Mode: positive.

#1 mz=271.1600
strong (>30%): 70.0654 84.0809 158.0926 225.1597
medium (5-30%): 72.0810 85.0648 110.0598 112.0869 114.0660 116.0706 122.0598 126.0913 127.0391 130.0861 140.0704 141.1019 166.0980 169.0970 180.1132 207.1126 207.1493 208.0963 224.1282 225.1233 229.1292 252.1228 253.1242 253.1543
By mass alone: 141.1019 C7H13N2O+, 126.0913 C7H12NO+, 122.0598 C7H8NO+, 114.0660 C4H8N3O+, 112.0869 C5H10N3+, 110.0598 C6H8NO+, 84.0809 C5H10N+, 72.0810 C4H10N+, 70.0654 C4H8N+. No confident formula. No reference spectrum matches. Retention time: 0.4 min.

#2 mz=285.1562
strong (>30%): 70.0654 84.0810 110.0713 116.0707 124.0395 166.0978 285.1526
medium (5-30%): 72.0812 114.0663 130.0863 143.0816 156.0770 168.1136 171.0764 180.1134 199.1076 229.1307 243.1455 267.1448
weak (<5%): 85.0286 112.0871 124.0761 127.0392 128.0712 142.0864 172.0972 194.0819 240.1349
Neutral losses: H2O to 267.1448, C2H2O to 243.1455. Ranked ion formulas (unconfirmed): C12H21N4O4+ (score 0.56, explains 100%). If right, neutral C12H20N4O4, [M+H]+. Under C12H21N4O4+: assigned ions: 267.1448 C12H19N4O3+, 243.1455 C10H19N4O3+, 240.1349 C11H18N3O3+, 199.1076 C9H15N2O3+, 194.0819 C10H12NO3+, 180.1134 C9H14N3O+, 172.0972 C8H14NO3+, 171.0764 C7H11N2O3+, 168.1136 C8H14N3O+, 166.0978 C8H12N3O+, 156.0770 C6H10N3O2+, 143.0816 C6H11N2O2+, 142.0864 C7H12NO2+, 130.0863 C6H12NO2+, 128.0712 C6H10NO2+, 127.0392 C6H7O3+, 124.0761 C7H10NO+, 124.0395 C6H6NO2+, 116.0707 C5H10NO2+, 114.0663 C4H8N3O+, 112.0871 C5H10N3+, 110.0713 C5H8N3+, 85.0286 C4H5O2+, 84.0810 C5H10N+, 72.0812 C4H10N+, 70.0654 C4H8N+. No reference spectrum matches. Retention time: 0.4 min.

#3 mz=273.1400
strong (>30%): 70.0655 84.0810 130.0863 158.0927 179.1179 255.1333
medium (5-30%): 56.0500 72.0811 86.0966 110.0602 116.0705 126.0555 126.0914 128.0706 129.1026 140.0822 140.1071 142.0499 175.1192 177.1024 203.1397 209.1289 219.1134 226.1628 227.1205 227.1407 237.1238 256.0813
By mass alone: 158.0927 C6H12N3O2+, 140.1071 C8H14NO+, 140.0822 C6H10N3O+, 130.0863 C6H12NO2+, 129.1026 C6H13N2O+, 126.0914 C7H12NO+, 126.0555 C6H8NO2+, 116.0705 C5H10NO2+, 110.0602 C6H8NO+, 86.0966 C5H12N+, 84.0810 C5H10N+, 72.0811 C4H10N+, 70.0655 C4H8N+, 56.0500 C3H6N+. No confident formula. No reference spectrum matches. Retention time: 0.4 min.

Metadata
Organism: Homo sapiens
MS platform: Q Exactive
Time: visit 1
Treatment: sleep restriction/sleep loss
Method: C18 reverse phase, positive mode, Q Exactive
Material: stool
Extract: ethanol-water (9:1)
Data set: ONR Primary - Stool
